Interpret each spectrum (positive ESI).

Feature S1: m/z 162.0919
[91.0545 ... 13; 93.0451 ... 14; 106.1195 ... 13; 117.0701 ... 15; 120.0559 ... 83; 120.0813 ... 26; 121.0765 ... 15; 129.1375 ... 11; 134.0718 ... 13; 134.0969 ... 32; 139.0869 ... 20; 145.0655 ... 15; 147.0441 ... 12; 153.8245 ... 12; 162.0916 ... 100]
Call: C10H12NO+; most likely C10H11NO as [M+H]+. No structure assigned. Collision energy 40.

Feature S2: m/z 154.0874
[42.0340 ... 2; 43.0180 ... 3; 55.0543 ... 5 (C4H7+ loss of C4H5NO2); 56.0496 ... 6 (C3H6N+ loss of C5H6O2); 70.0653 ... 6 (C4H8N+ loss of C4H4O2); 84.0810 ... 100 (C5H10N+ loss of C3H2O2); 136.0954 ... 2]
Call: Composition C8H12NO2+; not identified further. Confidence 0.92. Collision energy 80.
Ranked candidates for C8H13NO3 [M+H-H2O]+: 1-acetylpiperidine-2-carboxylic acid, CC(=O)N1CCCCC1C(=O)O (0.21) | other (0.79)

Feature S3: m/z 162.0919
[50.9789 ... 11; 72.0746 ... 11; 80.0498 ... 10 (C5H6N+ loss of C5H6O); 91.0544 ... 15 (C7H7+ loss of C3H5NO); 93.0451 ... 11; 98.9755 ... 10; 105.0702 ... 17 (C8H9+ loss of C2H3NO); 117.0703 ... 15 (C9H9+ loss of CH3NO); 120.0559 ... 87; 120.0812 ... 21 (C8H10N+ loss of C2H2O); 134.0603 ... 13 (C8H8NO+ loss of C2H4); 134.0720 ... 18 (C9H10O+•); 134.0969 ... 29 (C9H12N+ loss of CO); 162.0917 ... 100 (precursor)]
Call: C10H12NO+; most likely C10H11NO as [M+H]+. No structure assigned. Confidence 0.76. Collision energy 40.

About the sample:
Organism or sample type: Bacteroides uniformis
Instrument: Thermo Orbitrap Exploris 480
Material: culture supernatant
Strain: strain E4
Medium: tryptic soy broth
This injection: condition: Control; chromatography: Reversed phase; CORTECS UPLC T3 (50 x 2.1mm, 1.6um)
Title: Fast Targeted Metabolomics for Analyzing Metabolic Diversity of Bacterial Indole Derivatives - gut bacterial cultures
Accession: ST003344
